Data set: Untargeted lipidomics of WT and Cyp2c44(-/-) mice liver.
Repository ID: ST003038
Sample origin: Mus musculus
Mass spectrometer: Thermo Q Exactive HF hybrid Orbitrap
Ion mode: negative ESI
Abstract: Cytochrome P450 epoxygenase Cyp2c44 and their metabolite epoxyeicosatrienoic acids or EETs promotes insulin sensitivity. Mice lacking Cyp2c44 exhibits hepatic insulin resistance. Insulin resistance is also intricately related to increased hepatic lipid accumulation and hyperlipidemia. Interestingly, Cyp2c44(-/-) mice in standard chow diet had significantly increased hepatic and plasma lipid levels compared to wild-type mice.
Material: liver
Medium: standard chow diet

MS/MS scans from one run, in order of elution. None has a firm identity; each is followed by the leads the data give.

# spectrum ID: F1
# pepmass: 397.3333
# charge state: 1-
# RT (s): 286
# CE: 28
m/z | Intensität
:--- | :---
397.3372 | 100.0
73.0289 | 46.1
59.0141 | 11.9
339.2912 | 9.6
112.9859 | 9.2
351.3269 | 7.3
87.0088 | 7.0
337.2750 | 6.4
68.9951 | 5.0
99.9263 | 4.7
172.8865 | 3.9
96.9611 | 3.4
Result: By mass alone: 87.0088 C3H3O3-, 59.0141 C2H3O2-. The spectrum may be mixed.

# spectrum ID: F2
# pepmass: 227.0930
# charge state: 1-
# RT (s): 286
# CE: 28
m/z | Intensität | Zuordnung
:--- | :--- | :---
158.9785 | 100.0 | 
227.0930 | 63.5 | C11H15O5- (precursor)
183.1022 | 50.5 | C10H15O3- loss of CO2
183.1388 | 49.2 | 
130.9836 | 46.6 | 
87.0087 | 37.3 | C3H3O3-
83.0499 | 37.0 | C5H7O-
112.9856 | 36.3 | 
57.0347 | 32.1 | C3H5O-
68.9947 | 30.7 | 
59.0141 | 29.0 | C2H3O2-
165.1286 | 28.2 | 
97.0659 | 28.0 | C6H9O-
125.0611 | 27.1 | C7H9O2-
139.0769 | 25.0 | C8H11O2- loss of C3H4O3
209.1177 | 25.0 | 
139.1126 | 20.8 | C9H15O- loss of C2O4
127.0396 | 20.1 | C6H7O3-
73.0288 | 14.0 | C3H5O2-
85.0291 | 13.6 | C4H5O2-
100.9342 | 12.8 | 
Result: Ion formula probably C11H15O5-. Estimated probability 0.51. The spectrum may be mixed.

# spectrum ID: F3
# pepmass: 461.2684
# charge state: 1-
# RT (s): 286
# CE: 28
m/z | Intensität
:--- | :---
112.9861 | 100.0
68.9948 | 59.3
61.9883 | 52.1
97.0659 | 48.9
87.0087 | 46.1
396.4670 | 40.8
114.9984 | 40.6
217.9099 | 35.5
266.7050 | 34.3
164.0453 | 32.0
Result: Ion formula probably C23H42O7P-. A better scan would help confirm this. Much of the strong signal is not assigned to this ion. The spectrum may be mixed.

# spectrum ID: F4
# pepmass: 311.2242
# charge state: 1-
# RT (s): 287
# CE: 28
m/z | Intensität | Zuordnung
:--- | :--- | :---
311.2234 | 100.0 | C18H31O4- (precursor)
249.2236 | 40.5 | C17H29O- loss of CH2O3
293.2118 | 25.7 | C18H29O3- loss of H2O
212.9708 | 19.4 | 
174.9562 | 17.9 | 
300.9792 | 9.5 | 
57.0351 | 6.7 | C3H5O-
267.2322 | 6.2 | 
59.0142 | 5.6 | C2H3O2-
257.8916 | 5.3 | 
Result: Likely the lipid FA 18:2;O2 (C18H32O4, [M-H]-). Estimated probability 0.72.

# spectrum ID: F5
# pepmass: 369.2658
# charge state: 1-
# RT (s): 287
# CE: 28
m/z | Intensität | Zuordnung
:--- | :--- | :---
309.2438 | 100.0 | C19H33O3- loss of C2H4O2
59.0140 | 94.9 | C2H3O2-
369.2620 | 91.1 | C21H37O5- (precursor)
351.2915 | 80.3 | 
297.2435 | 37.8 | C18H33O3- loss of C3H4O2
214.9118 | 31.4 | 
307.2991 | 26.7 | 
131.0829 | 24.6 | 
112.9856 | 23.9 | 
325.2740 | 23.0 | 
300.9536 | 20.3 | 
87.0084 | 18.5 | C3H3O3-
73.0286 | 16.7 | 
Result: Ion formula probably C21H37O5-. Another ion of the same compound would help confirm this. Estimated probability 0.89. The spectrum may be mixed.

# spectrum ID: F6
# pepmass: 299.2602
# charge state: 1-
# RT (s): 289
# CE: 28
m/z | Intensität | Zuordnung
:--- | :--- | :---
299.2596 | 100.0 | C18H35O3- (precursor)
59.0139 | 3.0 | C2H3O2-
87.0086 | 2.9 | C3H3O3-
213.7577 | 2.8 | 
112.9856 | 2.8 | 
57.0348 | 2.0 | C3H5O-
213.7819 | 2.0 | 
281.2126 | 1.7 | 
113.0615 | 1.6 | C6H9O2-
73.0288 | 1.5 | C3H5O2-
281.1761 | 1.5 | 
237.2221 | 1.3 | C16H29O- loss of C2H6O2
241.2522 | 1.3 | 
107.0507 | 1.2 | C7H7O-
99.0454 | 1.1 | C5H7O2-
253.2532 | 1.1 | C17H33O- loss of CH2O2
94.1328 | 1.1 | 
237.1858 | 1.1 | C15H25O2- loss of C3H10O
227.9935 | 1.1 | 
75.0818 | 1.0 | C4H11O-
Result: Ion formula probably C18H35O3-. Estimated probability 0.70. The spectrum may be mixed.

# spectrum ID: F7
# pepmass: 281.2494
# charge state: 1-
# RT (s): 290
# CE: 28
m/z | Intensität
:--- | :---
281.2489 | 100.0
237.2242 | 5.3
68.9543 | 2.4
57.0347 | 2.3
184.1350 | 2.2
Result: Ion formula C18H33O2-; adduct and structure open.

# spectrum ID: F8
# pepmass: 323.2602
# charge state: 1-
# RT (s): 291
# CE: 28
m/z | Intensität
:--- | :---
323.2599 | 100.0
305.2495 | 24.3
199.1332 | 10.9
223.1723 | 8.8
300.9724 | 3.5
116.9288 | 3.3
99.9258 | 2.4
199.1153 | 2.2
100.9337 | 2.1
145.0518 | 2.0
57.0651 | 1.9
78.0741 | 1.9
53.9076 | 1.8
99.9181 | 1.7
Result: Ion formula C20H35O3-; adduct and structure open. A better scan would help confirm this.

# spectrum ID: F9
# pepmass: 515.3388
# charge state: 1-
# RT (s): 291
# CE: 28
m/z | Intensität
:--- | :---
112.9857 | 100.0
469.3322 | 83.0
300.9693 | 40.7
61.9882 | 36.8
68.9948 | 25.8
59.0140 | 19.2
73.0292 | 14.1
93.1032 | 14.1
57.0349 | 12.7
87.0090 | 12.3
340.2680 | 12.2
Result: Ion formula C31H47O6-; adduct and structure open. Much of the strong signal is not assigned to this ion.

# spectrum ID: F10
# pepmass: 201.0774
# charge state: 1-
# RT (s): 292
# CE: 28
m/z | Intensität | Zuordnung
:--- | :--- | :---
87.0088 | 100.0 | C3H3O3-
139.1133 | 57.1 | 
201.0789 | 52.9 | C9H13O5- (precursor)
113.0610 | 34.1 | C6H9O2- loss of C3H4O3
116.9287 | 28.1 | 
157.0871 | 23.3 | C8H13O3- loss of CO2
59.0141 | 22.8 | C2H3O2-
103.0037 | 17.9 | C3H3O4- loss of C6H10O
57.0348 | 16.2 | C3H5O-
183.1030 | 15.5 | 
73.0287 | 14.5 | C3H5O2-
99.0450 | 10.3 | C5H7O2-
139.0766 | 9.9 | C8H11O2- loss of CH2O3
111.0818 | 9.3 | C7H11O- loss of C2H2O4
94.1225 | 8.2 | 
139.9751 | 7.6 | 
144.9491 | 7.4 | 
97.0655 | 7.4 | C6H9O-
155.1434 | 6.7 | 
120.8899 | 6.4 | 
71.9122 | 6.3 | 
Result: Ion formula probably C9H13O5-. A better scan would help confirm this. Estimated probability 0.83. The spectrum may be mixed.

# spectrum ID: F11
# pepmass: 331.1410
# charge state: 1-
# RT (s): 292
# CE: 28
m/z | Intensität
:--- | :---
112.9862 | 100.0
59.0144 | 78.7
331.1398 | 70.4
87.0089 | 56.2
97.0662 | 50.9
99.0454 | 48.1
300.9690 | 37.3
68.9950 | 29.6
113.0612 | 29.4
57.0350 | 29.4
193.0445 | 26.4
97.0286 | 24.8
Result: By mass alone: 113.0612 C6H9O2-, 99.0454 C5H7O2-, 97.0662 C6H9O-, 87.0089 C3H3O3-, 59.0144 C2H3O2-, 57.0350 C3H5O-.

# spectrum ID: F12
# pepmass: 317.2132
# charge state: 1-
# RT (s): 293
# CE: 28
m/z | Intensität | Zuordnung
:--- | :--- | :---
317.2134 | 100.0 | C20H29O3- (precursor)
59.0142 | 35.1 | C2H3O2-
112.9864 | 14.9 | 
271.1199 | 14.6 | 
203.1806 | 11.0 | C15H23-
57.0348 | 9.7 | C3H5O-
71.0131 | 9.7 | C3H3O2-
87.0088 | 9.6 | C3H3O3-
99.0455 | 9.4 | C5H7O2-
215.9631 | 8.6 | 
129.0563 | 7.3 | C6H9O3-
273.2216 | 6.3 | 
109.0664 | 5.7 | C7H9O-
300.9692 | 5.0 | 
253.1085 | 4.2 | 
143.0714 | 4.2 | C7H11O3-
163.1497 | 4.0 | C12H19-
153.0561 | 3.8 | C8H9O3-
115.0401 | 3.5 | C5H7O3-
245.1917 | 3.4 | C17H25O- loss of C3H4O2
97.0661 | 3.4 | C6H9O-
73.0291 | 3.3 | C3H5O2-
123.1122 | 3.3 | 
280.7998 | 3.3 | 
123.0819 | 3.3 | C8H11O-
94.9329 | 3.1 | 
Result: Tentatively the lipid FA 20:5;O (C20H30O3, [M-H]-). Estimated probability 0.56. The spectrum may be mixed.

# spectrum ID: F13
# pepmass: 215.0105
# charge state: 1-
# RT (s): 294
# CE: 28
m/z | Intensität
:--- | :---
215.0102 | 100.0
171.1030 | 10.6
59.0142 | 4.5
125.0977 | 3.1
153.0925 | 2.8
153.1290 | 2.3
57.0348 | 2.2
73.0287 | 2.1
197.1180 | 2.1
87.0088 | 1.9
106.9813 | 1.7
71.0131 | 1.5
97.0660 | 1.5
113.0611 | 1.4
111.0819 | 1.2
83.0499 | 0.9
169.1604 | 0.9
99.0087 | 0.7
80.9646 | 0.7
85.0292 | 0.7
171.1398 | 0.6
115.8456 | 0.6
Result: By mass alone: 99.0087 C4H3O3-, 87.0088 C3H3O3-, 85.0292 C4H5O2-, 59.0142 C2H3O2-, 57.0348 C3H5O-. The spectrum may be mixed.

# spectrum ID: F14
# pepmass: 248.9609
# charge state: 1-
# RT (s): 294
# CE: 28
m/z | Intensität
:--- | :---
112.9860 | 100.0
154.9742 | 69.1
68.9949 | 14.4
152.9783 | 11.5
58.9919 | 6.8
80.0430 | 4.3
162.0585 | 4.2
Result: Likely inorganic or metal-containing ion. Estimated probability 0.80.

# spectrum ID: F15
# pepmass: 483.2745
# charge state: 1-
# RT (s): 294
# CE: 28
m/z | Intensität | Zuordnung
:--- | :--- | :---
255.2332 | 100.0 | C16H31O2-
483.2726 | 52.1 | C22H44O9P- (precursor)
152.9962 | 16.6 | C3H6O5P-
112.9859 | 6.9 | 
256.2366 | 5.1 | 
73.0288 | 4.9 | C3H5O2-
227.0323 | 4.5 | C6H12O7P-
Result: Tentatively the lipid LPG 16:0 (C22H45O9P, [M-H]-). Estimated probability 0.63. The spectrum may be mixed.

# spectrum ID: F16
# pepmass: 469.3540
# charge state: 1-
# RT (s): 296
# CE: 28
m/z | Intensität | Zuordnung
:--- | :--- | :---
99.0455 | 100.0 | C5H7O2-
112.9865 | 41.7 | 
57.0348 | 37.0 | C3H5O-
311.2598 | 33.6 | C19H35O3-
59.0142 | 24.7 | C2H3O2-
297.2455 | 22.1 | 
68.9949 | 14.6 | 
451.3394 | 14.0 | 
300.9497 | 13.9 | 
339.2903 | 12.6 | C21H39O3-
300.9827 | 12.2 | 
409.3350 | 11.8 | 
61.9883 | 11.4 | 
355.2844 | 11.3 | 
113.0252 | 10.6 | C5H5O3-
87.0088 | 10.0 | C3H3O3-
192.8471 | 10.0 | 
97.0660 | 8.7 | C6H9O-
131.0354 | 8.6 | C5H7O4-
394.8016 | 8.5 | 
103.8483 | 8.5 | 
Result: Ion formula probably C27H49O6-. Estimated probability 0.80.
